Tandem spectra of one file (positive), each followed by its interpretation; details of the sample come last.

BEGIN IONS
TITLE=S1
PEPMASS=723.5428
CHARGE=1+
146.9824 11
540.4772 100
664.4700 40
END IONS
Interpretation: A weak lead: SM 34:2;O2, C39H77N2O6P, [M+Na]+. Elutes at 987 s.
Fragment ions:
664.4700 C36H68NNaO6P+
146.9824 C2H5NaO4P+

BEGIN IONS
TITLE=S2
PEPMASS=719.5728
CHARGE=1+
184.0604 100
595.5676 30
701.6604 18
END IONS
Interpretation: Likely the lipid SM 34:1;O3 (C39H79N2O7P, [M+H]+). This scan alone may not settle the call. Elutes at 1050 s.
Fragment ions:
595.5676 C38H75O4+
184.0604 C8H10NO4+

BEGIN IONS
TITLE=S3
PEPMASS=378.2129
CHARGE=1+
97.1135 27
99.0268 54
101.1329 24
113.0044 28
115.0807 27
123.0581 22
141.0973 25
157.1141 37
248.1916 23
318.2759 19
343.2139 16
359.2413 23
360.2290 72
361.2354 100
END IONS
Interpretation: Fragments with one fitting formula: 101.1329 C7H17+. Elutes at 997 s.

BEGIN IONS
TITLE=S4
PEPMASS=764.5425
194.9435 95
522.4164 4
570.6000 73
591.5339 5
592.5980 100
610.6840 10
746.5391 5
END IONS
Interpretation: Ion formula probably C40H79NO10P+. This scan alone may not settle the call. Elutes at 965 s.

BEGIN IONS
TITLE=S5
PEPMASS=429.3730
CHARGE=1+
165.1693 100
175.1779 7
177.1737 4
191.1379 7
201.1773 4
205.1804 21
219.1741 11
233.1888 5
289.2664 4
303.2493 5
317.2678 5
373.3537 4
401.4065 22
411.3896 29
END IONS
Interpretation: The ion is C29H49O2+. This scan alone may not settle the call. Much of the strong signal is not assigned to this ion. Elutes at 951 s.

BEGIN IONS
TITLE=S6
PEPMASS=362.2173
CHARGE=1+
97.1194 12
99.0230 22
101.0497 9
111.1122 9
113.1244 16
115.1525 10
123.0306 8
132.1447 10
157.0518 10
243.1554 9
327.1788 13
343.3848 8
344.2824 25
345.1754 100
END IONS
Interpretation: The ion is C17H32NO7+. This scan alone may not settle the call. Elutes at 969 s.

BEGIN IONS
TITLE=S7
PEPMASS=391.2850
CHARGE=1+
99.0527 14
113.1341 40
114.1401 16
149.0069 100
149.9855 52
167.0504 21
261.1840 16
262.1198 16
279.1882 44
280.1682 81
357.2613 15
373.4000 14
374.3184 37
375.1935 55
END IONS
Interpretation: Ion formula probably C24H39O4+. Much of the strong signal is not assigned to this ion. Elutes at 974 s.

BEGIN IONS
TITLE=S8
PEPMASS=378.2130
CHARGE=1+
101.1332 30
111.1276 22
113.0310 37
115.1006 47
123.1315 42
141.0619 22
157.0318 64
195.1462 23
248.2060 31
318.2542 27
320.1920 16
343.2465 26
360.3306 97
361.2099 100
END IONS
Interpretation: Ion formula probably C17H32NO8+. This scan alone may not settle the call. Elutes at 967 s.

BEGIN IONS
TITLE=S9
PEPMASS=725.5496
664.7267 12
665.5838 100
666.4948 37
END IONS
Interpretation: Ion formula probably C39H77N2NaO6P+. What was isolated is the M+2 isotope of that ion. Elutes at 986 s.

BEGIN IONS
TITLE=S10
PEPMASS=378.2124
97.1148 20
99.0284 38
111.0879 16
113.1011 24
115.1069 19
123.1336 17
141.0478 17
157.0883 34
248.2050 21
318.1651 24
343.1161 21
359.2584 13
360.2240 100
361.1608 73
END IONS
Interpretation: Ion formula probably C17H32NO8+. This scan alone may not settle the call. Elutes at 1063 s.

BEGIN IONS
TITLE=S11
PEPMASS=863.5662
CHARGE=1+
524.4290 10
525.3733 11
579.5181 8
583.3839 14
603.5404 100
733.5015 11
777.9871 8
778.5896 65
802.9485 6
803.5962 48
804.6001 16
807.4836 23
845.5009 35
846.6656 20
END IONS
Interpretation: Ion formula probably C45H84O13P+. Elutes at 1037 s.

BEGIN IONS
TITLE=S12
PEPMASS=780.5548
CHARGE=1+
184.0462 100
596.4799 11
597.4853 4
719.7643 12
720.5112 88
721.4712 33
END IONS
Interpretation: Ion formula probably C44H79NO8P+. Elutes at 1026 s.

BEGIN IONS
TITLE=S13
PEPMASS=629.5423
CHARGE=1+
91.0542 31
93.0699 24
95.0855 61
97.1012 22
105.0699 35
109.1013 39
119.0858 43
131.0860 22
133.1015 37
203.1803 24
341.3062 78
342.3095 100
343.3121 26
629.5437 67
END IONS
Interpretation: Ion formula probably C41H71O4+. Class: Glycerolipids. What was isolated is the M+2 isotope of that ion. Elutes at 1018 s.

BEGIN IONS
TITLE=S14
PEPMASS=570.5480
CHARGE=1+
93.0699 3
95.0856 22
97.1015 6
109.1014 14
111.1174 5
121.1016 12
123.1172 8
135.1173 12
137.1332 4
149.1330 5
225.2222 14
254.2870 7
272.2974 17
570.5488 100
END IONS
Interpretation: Fragments with one fitting formula: 149.1330 C11H17+, 137.1332 C10H17+, 135.1173 C10H15+, 123.1172 C9H15+, 121.1016 C9H13+, 111.1174 C8H15+, 109.1014 C8H13+, 97.1015 C7H13+, 95.0856 C7H11+, 93.0699 C7H9+. Elutes at 937 s.

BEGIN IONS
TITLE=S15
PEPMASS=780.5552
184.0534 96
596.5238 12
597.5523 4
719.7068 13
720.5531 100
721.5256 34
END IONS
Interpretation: Ion formula probably C44H79NO8P+. This scan alone may not settle the call. Elutes at 1056 s.

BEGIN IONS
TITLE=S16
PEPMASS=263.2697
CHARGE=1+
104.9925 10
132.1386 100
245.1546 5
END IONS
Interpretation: Ion formula probably C14H35N2O2+. Elutes at 947 s.
Fragment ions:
132.1386 C7H18NO+

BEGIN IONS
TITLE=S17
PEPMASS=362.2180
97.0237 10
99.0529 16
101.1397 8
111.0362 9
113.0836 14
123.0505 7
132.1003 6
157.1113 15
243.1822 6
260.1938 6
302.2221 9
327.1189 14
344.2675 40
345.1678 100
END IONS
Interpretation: The ion is C17H32NO7+. This scan alone may not settle the call. Elutes at 944 s.

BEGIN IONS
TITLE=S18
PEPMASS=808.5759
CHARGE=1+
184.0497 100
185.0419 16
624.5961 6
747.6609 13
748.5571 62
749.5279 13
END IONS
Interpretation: Ion formula probably C46H81NO8P+. What was isolated is the M+2 isotope of that ion. Elutes at 1061 s.

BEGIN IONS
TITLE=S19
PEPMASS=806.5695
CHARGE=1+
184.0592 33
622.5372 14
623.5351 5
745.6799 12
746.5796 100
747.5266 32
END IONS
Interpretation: Ion formula probably C46H81NO8P+. This scan alone may not settle the call. Elutes at 1056 s.

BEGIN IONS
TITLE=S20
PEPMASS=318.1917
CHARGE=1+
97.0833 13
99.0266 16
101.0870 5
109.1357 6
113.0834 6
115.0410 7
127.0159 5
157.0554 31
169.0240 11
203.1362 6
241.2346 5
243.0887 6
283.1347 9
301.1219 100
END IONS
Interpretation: The ion is C15H28NO6+. This scan alone may not settle the call. Much of the strong signal is not assigned to this ion. Elutes at 947 s.

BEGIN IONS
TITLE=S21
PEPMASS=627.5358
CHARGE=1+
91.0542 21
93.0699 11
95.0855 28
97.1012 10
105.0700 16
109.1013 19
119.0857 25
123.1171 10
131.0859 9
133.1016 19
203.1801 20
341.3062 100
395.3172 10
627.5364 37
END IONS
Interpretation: Ion formula probably C41H71O4+. Elutes at 1029 s.
Fragment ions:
627.5364 C41H71O4+ (precursor)
395.3172 C24H43O4+
341.3062 C21H41O3+
203.1801 C15H23+
133.1016 C10H13+
131.0859 C10H11+
123.1171 C9H15+
119.0857 C9H11+
109.1013 C8H13+
105.0700 C8H9+
97.1012 C7H13+
95.0855 C7H11+
93.0699 C7H9+
91.0542 C7H7+

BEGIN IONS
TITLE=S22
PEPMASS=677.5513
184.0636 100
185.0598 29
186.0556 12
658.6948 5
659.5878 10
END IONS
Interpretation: Ion formula probably C37H76N2O6P+. What was isolated is the M+2 isotope of that ion. Elutes at 957 s.

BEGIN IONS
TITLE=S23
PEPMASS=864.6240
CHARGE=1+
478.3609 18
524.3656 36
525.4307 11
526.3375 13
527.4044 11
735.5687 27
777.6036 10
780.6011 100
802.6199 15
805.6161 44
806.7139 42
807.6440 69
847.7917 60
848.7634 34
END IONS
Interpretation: Ion formula probably C46H90NO11S+. This scan alone may not settle the call. Elutes at 1045 s.

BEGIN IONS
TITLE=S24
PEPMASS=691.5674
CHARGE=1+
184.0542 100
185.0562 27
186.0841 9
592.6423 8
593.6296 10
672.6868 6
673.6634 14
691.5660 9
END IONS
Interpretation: Likely inorganic or metal-containing ion. This scan alone may not settle the call. Elutes at 1033 s.

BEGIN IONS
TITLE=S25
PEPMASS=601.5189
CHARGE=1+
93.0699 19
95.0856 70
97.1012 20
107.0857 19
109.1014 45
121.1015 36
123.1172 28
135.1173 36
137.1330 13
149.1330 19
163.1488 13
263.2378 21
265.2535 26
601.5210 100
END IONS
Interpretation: Likely formula C39H70O5 ([M+H-H2O]+, ion C39H69O4+). Elutes at 923 s.
Fragment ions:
601.5210 C39H69O4+ (precursor)
265.2535 C18H33O+
263.2378 C18H31O+
163.1488 C12H19+
149.1330 C11H17+
137.1330 C10H17+
135.1173 C10H15+
123.1172 C9H15+
121.1015 C9H13+
109.1014 C8H13+
107.0857 C8H11+
97.1012 C7H13+
95.0856 C7H11+
93.0699 C7H9+

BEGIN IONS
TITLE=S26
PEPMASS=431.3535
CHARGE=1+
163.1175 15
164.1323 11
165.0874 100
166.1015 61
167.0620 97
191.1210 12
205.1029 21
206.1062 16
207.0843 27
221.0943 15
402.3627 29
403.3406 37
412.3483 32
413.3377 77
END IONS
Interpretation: Ion formula probably C28H47O3+. This scan alone may not settle the call. Much of the strong signal is not assigned to this ion. Elutes at 954 s.

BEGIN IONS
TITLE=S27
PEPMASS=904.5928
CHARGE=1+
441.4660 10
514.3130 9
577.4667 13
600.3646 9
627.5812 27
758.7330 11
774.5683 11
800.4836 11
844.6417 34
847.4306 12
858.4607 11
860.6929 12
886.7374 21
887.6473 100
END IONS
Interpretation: Ion formula probably C47H87NO13P+. Much of the strong signal is not assigned to this ion. Elutes at 1024 s.

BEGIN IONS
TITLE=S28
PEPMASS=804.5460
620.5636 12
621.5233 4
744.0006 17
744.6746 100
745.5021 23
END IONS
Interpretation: Ion formula probably C44H78NNaO8P+. What was isolated is the M+2 isotope of that ion. Elutes at 1046 s.

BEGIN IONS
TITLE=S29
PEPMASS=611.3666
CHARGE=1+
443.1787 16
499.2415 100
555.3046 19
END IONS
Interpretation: Ion formula probably C40H52O3P+. Class: Benzene and substituted derivatives. Elutes at 991 s.
Fragment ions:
555.3046 C36H44O3P+
499.2415 C32H36O3P+
443.1787 C28H28O3P+
Structure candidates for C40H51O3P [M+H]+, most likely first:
CC(C)(C)c1ccc(OP(Oc2ccc(-c3ccccc3)cc2)Oc2ccc(C(C)(C)C)cc2C(C)(C)C)c(C(C)(C)C)c1 (in silico) 0.10
something else 0.90

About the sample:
Instrument: LTQ Velos ETD
Study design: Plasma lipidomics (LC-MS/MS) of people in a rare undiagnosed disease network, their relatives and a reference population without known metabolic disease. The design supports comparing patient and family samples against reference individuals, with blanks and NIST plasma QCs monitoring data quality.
Method: LC-MS/MS lipidomics positive mode
Run type: pooled QC
Dataset: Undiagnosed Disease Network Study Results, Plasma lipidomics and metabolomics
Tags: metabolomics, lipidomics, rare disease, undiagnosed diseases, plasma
